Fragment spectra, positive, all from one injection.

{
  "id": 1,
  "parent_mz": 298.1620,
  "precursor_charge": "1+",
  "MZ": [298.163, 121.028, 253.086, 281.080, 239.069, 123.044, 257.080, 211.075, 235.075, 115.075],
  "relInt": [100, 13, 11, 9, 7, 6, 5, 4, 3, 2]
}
Low-mass fragments fit 115.075 C6H11O2+. Elutes at 162 s.

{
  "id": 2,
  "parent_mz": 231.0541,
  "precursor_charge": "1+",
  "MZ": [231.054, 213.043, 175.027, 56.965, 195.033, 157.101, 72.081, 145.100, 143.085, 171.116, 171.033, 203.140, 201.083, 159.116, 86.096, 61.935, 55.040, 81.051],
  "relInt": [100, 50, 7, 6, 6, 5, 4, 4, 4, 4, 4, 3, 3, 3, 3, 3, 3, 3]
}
Likely metal adduct ion. A better scan would help confirm this. (p = 0.93). Elutes at 161 s.

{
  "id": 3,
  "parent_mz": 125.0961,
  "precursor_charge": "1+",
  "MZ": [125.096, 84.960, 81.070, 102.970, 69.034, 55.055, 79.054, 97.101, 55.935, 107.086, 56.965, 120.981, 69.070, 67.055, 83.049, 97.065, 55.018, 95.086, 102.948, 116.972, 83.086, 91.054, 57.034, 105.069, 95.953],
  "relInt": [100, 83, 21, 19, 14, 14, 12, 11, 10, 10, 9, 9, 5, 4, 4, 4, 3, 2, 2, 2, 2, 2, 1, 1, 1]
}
Likely formula C8H12O ([M+H]+, ion C8H13O+). Elutes at 152 s.

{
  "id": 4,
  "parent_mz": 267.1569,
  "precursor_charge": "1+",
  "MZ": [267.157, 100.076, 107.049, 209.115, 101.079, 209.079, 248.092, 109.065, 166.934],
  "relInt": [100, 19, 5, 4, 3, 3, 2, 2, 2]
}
Best ion formula, uncertain: C13H24NaO4+. A better scan would help confirm this. Elutes at 151 s.

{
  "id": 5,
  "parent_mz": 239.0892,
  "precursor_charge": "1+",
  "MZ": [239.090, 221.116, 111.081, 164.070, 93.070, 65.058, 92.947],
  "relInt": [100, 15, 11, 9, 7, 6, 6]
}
Best ion formula, uncertain: C10H16NaO5+. This ion alone may not settle the call. Elutes at 154 s.

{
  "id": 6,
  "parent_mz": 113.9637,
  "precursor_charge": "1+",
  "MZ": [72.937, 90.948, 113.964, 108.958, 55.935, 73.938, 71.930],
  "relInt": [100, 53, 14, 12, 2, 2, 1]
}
Probably not a sample metabolite as such: iron adduct ion, FeC2H4NO+. (p = 0.97). Elutes at 157 s.

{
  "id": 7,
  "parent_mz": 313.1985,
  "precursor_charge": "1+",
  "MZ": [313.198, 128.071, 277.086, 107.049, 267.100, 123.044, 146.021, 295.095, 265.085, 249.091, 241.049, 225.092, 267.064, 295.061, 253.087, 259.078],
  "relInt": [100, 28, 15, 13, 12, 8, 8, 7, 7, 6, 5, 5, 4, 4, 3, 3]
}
Low-mass fragments fit 107.049 C7H7O+. Elutes at 161 s.

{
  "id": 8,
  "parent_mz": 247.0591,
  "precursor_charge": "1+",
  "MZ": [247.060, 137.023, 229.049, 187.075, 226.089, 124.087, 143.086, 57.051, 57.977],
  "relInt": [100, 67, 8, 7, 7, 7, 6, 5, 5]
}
Ranked ion formulas (unconfirmed): C8H12ClN4O3+ (63% of fragment height); C7H12N4O4P+ (63% of fragment height). Precursor loses H2O to 229.049. Low-mass fragments fit 124.087 C6H10N3+. Elutes at 153 s.

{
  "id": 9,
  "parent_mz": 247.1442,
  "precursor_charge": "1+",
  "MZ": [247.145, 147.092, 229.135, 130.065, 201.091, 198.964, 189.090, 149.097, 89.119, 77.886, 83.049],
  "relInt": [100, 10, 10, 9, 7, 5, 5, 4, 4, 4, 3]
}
Best ion formula, uncertain: C14H19N2O2+. (p = 0.83). Elutes at 144 s.
Fragment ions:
m/z 247.145 C14H19N2O2+ precursor
m/z 201.091 C13H13O2+ (loss of CH6N2)
m/z 149.097 C10H13O+ (loss of C4H6N2O)
m/z 147.092 C9H11N2+ (loss of C5H8O2)
m/z 130.065 C9H8N+ (loss of C5H11NO2)
m/z 83.049 C5H7O+ (loss of C9H12N2O)

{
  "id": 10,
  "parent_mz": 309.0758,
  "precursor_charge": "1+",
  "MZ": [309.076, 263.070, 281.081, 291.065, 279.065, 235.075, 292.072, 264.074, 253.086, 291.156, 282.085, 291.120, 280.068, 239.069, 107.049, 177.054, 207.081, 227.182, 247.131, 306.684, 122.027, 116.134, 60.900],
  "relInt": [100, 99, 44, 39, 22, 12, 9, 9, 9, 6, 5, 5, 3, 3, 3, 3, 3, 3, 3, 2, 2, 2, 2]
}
Likely formula C18H12O5 ([M+H]+, ion C18H13O5+). (p = 0.74). Elutes at 156 s.
Possible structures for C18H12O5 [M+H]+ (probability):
4,9,11-trihydroxy-2-methyl-11H-benzo[b]fluorene-5,10-dione, Cc1cc(O)c2c(c1)C(O)C1=C2C(=O)c2cccc(O)c2C1=O, p=0.06
Lagumycin B, Cc1cc(O)c2c(c1)COC1=C2C(=O)c2cccc(O)c2C1=O, p=0.05
none of these, p=0.89
Fragment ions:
m/z 309.076 C18H13O5+ precursor
m/z 291.065 C18H11O4+ (loss of H2O)
m/z 281.081 C17H13O4+ (loss of CO)
m/z 279.065 C17H11O4+ (loss of CH2O)
m/z 263.070 C17H11O3+ (loss of CH2O2)
m/z 253.086 C16H13O3+ (loss of C2O2)
m/z 235.075 C16H11O2+ (loss of C2H2O3)

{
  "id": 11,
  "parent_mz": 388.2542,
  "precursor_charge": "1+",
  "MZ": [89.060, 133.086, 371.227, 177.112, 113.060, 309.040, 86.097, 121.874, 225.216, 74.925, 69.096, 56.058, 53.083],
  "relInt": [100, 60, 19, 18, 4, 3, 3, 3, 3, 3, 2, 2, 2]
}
[M+NH4]+ of C16H34O9, probably Octaethylene glycol, OCCOCCOCCOCCOCCOCCOCCOCCO. Class: Organooxygen compounds. (p = 0.89). Elutes at 148 s.
Possible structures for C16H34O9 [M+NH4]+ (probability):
Octaethylene glycol, OCCOCCOCCOCCOCCOCCOCCOCCO, p=0.89
none of these, p=0.11
Fragment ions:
m/z 371.227 C16H35O9+ (loss of NH3)
m/z 177.112 C8H17O4+
m/z 133.086 C6H13O3+
m/z 113.060 C6H9O2+
m/z 89.060 C4H9O2+

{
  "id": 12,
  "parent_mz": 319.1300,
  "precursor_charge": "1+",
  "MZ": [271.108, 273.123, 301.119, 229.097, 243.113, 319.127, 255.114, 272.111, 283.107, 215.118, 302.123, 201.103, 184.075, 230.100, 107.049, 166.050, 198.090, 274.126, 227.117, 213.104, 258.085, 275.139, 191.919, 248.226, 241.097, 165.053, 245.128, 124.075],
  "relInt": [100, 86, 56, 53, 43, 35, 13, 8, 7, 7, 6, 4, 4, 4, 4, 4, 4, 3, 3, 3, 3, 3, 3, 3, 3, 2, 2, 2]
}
Likely formula C16H18N2O5 ([M+H]+, ion C16H19N2O5+). (p = 0.81). Elutes at 164 s.
Fragment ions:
m/z 319.127 C16H19N2O5+ precursor
m/z 301.119 C16H17N2O4+ (loss of H2O)
m/z 283.107 C16H15N2O3+ (loss of 2 H2O)
m/z 273.123 C15H17N2O3+ (loss of CH2O2)
m/z 271.108 C15H15N2O3+ (loss of CH4O2)
m/z 243.113 C14H15N2O2+ (loss of C2H4O3)
m/z 229.097 C13H13N2O2+ (loss of C3H6O3)
m/z 215.118 C13H15N2O+ (loss of C3H4O4)
m/z 201.103 C12H13N2O+ (loss of C4H6O4)

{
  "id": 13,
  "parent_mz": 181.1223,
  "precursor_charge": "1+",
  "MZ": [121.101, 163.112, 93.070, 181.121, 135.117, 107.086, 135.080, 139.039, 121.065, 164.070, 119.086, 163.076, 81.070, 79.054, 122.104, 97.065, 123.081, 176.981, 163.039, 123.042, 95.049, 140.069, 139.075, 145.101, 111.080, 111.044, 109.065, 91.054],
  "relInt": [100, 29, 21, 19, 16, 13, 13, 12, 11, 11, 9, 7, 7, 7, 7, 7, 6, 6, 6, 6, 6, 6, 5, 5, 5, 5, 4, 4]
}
Likely formula C11H16O2 ([M+H]+, ion C11H17O2+). (p = 0.80). Elutes at 148 s.
Fragment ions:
m/z 181.121 C11H17O2+ precursor
m/z 163.112 C11H15O+ (loss of H2O)
m/z 145.101 C11H13+ (loss of 2 H2O)
m/z 139.075 C8H11O2+ (loss of C3H6)
m/z 135.117 C10H15+ (loss of CH2O2)
m/z 135.080 C9H11O+ (loss of C2H6O)
m/z 123.081 C8H11O+ (loss of C3H6O)
m/z 121.101 C9H13+ (loss of C2H4O2)
m/z 121.065 C8H9O+ (loss of C3H8O)
m/z 119.086 C9H11+ (loss of C2H6O2)
m/z 111.080 C7H11O+ (loss of C4H6O)
m/z 111.044 C6H7O2+ (loss of C5H10)
m/z 109.065 C7H9O+ (loss of C4H8O)
m/z 107.086 C8H11+ (loss of C3H6O2)
m/z 97.065 C6H9O+ (loss of C5H8O)
m/z 95.049 C6H7O+ (loss of C5H10O)
m/z 93.070 C7H9+ (loss of C4H8O2)
m/z 91.054 C7H7+ (loss of C4H10O2)
m/z 81.070 C6H9+ (loss of C5H8O2)
m/z 79.054 C6H7+ (loss of C5H10O2)

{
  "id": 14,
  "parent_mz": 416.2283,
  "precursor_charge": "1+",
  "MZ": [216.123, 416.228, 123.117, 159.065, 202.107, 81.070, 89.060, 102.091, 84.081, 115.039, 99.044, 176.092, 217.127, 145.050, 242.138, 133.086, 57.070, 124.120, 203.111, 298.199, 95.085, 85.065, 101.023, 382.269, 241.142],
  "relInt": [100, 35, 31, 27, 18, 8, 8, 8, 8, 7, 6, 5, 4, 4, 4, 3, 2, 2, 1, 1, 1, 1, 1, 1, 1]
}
Likely formula C20H33NO8 ([M+H]+, ion C20H34NO8+). (p = 0.80). Elutes at 156 s.
Possible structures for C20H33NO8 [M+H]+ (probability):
COC(=O)CCC(=O)OCCN1C(C)(C)CC(OC(=O)CCC(=O)O)CC1(C)C (in silico), p=0.13
none of these, p=0.87
Fragment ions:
m/z 416.228 C20H34NO8+ precursor
m/z 216.123 C10H18NO4+
m/z 202.107 C9H16NO4+
m/z 176.092 C7H14NO4+
m/z 159.065 C7H11O4+
m/z 145.050 C6H9O4+
m/z 123.117 C9H15+
m/z 115.039 C5H7O3+
m/z 102.091 C5H12NO+
m/z 99.044 C5H7O2+
m/z 89.060 C4H9O2+
m/z 84.081 C5H10N+
m/z 81.070 C6H9+

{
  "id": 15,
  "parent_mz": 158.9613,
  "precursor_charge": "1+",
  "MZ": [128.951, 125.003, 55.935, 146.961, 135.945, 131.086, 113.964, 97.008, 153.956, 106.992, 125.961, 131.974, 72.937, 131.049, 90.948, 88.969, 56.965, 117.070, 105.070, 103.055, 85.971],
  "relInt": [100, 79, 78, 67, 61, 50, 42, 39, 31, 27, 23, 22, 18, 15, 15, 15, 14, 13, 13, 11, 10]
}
Likely inorganic or metal-containing ion. (p = 0.80). Elutes at 146 s.

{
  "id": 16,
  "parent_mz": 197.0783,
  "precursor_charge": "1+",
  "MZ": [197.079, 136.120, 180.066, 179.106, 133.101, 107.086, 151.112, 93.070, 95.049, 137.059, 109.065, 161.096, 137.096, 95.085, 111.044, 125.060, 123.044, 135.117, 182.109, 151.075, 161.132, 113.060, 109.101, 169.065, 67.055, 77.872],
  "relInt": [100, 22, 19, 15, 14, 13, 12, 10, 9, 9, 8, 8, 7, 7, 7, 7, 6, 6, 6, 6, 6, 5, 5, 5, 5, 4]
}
Best ion formula, uncertain: C8H14NaO4+. This ion alone may not settle the call. Elutes at 159 s.

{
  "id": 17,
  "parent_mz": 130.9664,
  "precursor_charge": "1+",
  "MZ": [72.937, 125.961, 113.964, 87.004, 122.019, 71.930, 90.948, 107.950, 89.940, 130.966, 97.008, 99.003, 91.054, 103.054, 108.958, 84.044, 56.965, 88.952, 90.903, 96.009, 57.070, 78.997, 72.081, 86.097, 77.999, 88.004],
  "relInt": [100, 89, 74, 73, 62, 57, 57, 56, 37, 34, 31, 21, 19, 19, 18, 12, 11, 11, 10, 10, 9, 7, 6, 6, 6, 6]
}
Probably not a sample metabolite as such: iron adduct ion, FeC2H5NO2+. (p = 0.97). Elutes at 148 s.

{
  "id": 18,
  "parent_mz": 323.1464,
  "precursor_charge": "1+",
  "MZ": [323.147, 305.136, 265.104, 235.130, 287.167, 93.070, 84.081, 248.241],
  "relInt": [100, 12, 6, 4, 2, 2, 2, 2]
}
Precursor loses H2O to 305.136. Low-mass fragments fit 93.070 C7H9+, 84.081 C5H10N+. Elutes at 163 s.

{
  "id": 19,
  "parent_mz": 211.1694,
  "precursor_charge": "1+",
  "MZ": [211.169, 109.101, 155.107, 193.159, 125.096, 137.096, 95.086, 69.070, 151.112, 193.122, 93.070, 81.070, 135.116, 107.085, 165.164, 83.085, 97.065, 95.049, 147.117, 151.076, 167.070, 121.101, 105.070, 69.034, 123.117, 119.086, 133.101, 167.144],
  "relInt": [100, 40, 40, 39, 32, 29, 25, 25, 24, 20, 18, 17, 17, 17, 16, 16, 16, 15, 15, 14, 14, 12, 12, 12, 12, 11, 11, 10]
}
Precursor loses H2O to 193.159, CH2O2 to 165.164, C4H8 to 155.107. Low-mass fragments fit 167.144 C11H19O+, 165.164 C12H21+, 155.107 C9H15O2+, 151.112 C10H15O+, 137.096 C9H13O+, 125.096 C8H13O+, 123.117 C9H15+, 121.101 C9H13+, 109.101 C8H13+, 107.085 C8H11+, 97.065 C6H9O+, 95.086 C7H11+, 95.049 C6H7O+, 93.070 C7H9+, 83.085 C6H11+, 81.070 C6H9+, 69.070 C5H9+, 69.034 C4H5O+. Elutes at 147 s.

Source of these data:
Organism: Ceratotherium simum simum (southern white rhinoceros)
Instrument: Q Exactive
Preparation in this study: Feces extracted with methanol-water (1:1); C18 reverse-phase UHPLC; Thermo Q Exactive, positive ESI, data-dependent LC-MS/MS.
Sample metadata: health: healthy; sex: male; extract: methanol-water (1:1); method: C18 reverse phase, positive ESI, Q Exactive; material: feces
Dataset: SD Zoo - Rhino fecal samples 2019
